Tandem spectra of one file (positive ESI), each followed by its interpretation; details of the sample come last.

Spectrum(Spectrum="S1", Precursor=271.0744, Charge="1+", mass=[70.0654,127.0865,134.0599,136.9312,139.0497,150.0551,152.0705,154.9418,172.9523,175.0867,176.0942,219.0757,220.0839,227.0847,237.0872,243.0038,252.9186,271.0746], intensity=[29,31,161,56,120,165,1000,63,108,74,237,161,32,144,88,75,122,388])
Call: [M+H]+ of C11H14N2O4S; best candidate, uncertain: Cc1ncc(CO)c(C2NC(C(=O)O)CS2)c1O. Estimated probability 0.53. tR 24 s.
Candidates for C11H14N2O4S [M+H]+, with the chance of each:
- Cc1ncc(CO)c(C2NC(C(=O)O)CS2)c1O, p=0.53
- Cc1ncc(CO)c(C=NC(CS)C(=O)O)c1O (in silico), p=0.07
- not listed, p=0.40
Annotated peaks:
- 134.0599 C8H8NO+
- 139.0497 C6H7N2O2+
- 150.0551 C8H8NO2+
- 152.0705 C8H10NO2+
- 175.0867 C10H11N2O+
- 176.0942 C10H12N2O+•
- 219.0757 C11H11N2O3+
- 227.0847 C10H15N2O2S+
- 237.0872 C11H13N2O4+
- 271.0746 precursor

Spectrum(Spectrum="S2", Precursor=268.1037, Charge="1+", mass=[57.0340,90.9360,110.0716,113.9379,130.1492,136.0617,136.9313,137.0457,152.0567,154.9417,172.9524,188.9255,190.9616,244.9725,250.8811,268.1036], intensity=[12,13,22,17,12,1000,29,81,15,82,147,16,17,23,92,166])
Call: Likely formula C10H13N5O4 ([M+H]+, ion C10H14N5O4+). This scan alone may not settle the call. Estimated probability 0.72. tR 24 s.
Candidates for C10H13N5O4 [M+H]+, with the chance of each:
- Adenosine, Nc1ncnc2c1ncn2C1OC(CO)C(O)C1O, p=0.35
- 2-(hydroxymethyl)-5-(2-imino-1H-purin-9-yl)oxolane-3,4-diol, N=c1nc2c(c[nH]1)ncn2C1OC(CO)C(O)C1O, p=0.05
- 2-(6-aminopurin-9-yl)-5-methoxyoxolane-3,4-diol, COC1OC(n2cnc3c(N)ncnc32)C(O)C1O, p=0.04
- not listed, p=0.56
Annotated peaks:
- 136.0617 C5H6N5+
- 137.0457 C5H5N4O+
- 268.1036 precursor

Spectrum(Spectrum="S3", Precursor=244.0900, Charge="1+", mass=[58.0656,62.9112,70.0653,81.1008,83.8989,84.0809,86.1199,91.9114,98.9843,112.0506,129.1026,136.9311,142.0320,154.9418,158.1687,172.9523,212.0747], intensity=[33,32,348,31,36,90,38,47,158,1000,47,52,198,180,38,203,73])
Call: Tentative composition C7H15N3NaO5+. Another ion of the same compound would help confirm this. Estimated probability 0.75. tR 24 s.
Annotated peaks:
- 70.0653 C4H8N+
- 84.0809 C5H10N+
- 112.0506 C4H6N3O+
- 129.1026 C6H13N2O+

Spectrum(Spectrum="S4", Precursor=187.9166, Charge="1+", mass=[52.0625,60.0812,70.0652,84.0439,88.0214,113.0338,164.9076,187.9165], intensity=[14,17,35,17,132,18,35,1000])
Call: Reads as inorganic or metal-containing ion. This scan alone may not settle the call. Estimated probability 0.78. tR 27 s.

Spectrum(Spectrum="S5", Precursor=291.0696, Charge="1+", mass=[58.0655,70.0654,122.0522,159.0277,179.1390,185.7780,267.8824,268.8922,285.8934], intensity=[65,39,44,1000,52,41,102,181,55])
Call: [M+Na]+ of C10H12N4O5, probably Inosine, O=c1nc[nH]c2c1ncn2C1OC(CO)C(O)C1O. Estimated probability 0.74. tR 27 s.
Candidates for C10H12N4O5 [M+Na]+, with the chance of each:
- Inosine, O=c1nc[nH]c2c1ncn2C1OC(CO)C(O)C1O, p=0.74
- Allopurinol riboside, OCC1OC(n2ncc3c(O)ncnc32)C(O)C1O, p=0.04
- not listed, p=0.22
Annotated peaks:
- 58.0655 C3H8N+
- 159.0277 C5H4N4NaO+

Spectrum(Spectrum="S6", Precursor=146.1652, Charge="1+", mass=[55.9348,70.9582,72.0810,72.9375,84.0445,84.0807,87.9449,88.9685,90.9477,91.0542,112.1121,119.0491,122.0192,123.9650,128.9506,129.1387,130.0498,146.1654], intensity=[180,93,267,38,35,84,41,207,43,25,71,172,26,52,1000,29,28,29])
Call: Ion formula C7H20N3+; adduct and structure open. Much of the strong signal is not assigned to this ion. tR 30 s.

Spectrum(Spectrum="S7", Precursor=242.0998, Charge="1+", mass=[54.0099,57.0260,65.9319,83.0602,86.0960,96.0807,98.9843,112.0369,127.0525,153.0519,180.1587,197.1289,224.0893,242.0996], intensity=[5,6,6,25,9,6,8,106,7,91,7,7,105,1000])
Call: [M+Na]+ of C9H17NO5, probably pantothenic acid, CC(C)(CO)C(O)C(=O)NCCC(=O)O. Estimated probability 0.83. tR 31 s.
Candidates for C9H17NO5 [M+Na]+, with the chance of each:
- pantothenic acid, CC(C)(CO)C(O)C(=O)NCCC(=O)O, p=0.83
- not listed, p=0.17
Annotated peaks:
- 86.0960 C5H12N+
- 96.0807 C6H10N+
- 112.0369 C3H7NNaO2+
- 153.0519 C6H10NaO3+
- 224.0893 C9H15NNaO4+
- 242.0996 precursor

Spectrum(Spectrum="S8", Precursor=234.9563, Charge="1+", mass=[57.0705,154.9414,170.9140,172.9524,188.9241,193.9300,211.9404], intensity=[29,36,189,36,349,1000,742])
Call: Reads as inorganic or metal-containing ion. Estimated probability 0.80. tR 33 s.

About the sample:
Species: Mus musculus
Mass spectrometer: Q Exactive
Study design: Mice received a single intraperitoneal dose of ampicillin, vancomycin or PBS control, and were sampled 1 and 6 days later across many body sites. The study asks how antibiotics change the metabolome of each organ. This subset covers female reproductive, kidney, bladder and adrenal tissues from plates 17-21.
Sample metadata: method: C18 reverse phase, positive ESI, Q Exactive; sex: female; extract: methanol-water (1:1); material: vagina
Data set: ABX 3D Mouse Plates 17-21
